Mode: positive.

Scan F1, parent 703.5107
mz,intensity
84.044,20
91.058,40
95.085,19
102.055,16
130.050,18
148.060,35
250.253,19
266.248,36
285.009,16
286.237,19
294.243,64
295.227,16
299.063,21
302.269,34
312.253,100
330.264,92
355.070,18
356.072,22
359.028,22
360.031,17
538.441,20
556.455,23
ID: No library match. No formula scored well. Low-mass fragments fit 148.060 C5H10NO4+, 130.050 C5H8NO3+, 102.055 C4H8NO2+, 95.085 C7H11+, 84.044 C4H6NO+. It comes off at 12.1 min.

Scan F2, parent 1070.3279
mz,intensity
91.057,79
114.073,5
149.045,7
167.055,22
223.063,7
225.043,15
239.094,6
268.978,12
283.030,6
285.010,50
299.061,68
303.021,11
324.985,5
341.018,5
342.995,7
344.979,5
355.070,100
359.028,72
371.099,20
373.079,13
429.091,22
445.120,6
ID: Reads as siloxane background ion. (p = 0.95). It comes off at 12.0 min.

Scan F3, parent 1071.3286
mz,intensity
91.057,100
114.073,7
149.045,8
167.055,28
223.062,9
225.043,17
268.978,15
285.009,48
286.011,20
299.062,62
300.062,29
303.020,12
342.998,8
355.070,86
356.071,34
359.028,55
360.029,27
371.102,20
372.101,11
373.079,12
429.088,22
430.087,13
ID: Reads as siloxane background ion. (p = 0.95). It comes off at 11.5 min.

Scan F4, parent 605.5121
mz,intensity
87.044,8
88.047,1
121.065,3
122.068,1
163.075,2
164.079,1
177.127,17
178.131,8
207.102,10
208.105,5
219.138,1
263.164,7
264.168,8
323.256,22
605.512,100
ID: Likely formula C36H70O5 ([M+Na]+, ion C36H70NaO5+). Another ion of the same compound would help confirm this. (p = 0.86). It comes off at 12.8 min.

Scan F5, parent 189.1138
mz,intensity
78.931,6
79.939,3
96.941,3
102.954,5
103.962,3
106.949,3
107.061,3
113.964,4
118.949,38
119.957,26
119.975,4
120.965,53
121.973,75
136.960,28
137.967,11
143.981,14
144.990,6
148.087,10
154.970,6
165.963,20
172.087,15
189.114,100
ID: Reads as inorganic or metal-containing ion. (p = 0.80). It comes off at 13.1 min.

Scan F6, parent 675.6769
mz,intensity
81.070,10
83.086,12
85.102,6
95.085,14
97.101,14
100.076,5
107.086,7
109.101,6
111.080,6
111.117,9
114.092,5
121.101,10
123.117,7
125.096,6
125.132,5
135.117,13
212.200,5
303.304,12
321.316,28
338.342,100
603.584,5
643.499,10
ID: Assigned ions: 338.342 C22H44NO+, 321.316 C22H41O+, 97.101 C7H13+, 95.085 C7H11+. Ion formula probably C44H87N2O2+. (p = 0.60). It comes off at 12.5 min.

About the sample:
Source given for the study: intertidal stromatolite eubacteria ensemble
Instrument: Q Exactive
Study design: Dissolved organic matter in water from an intertidal stromatolite barrage pool was profiled at ten flagged sites over two days. The data pair with extracts of stromatolite substrate cores from the same site. Site S9 is marine water.
Site: S5
Extract: methanol (100%)
Method: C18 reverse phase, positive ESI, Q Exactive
Material: pool water (dissolved organic matter)
Setting: stromatolite barrage pool
Dataset: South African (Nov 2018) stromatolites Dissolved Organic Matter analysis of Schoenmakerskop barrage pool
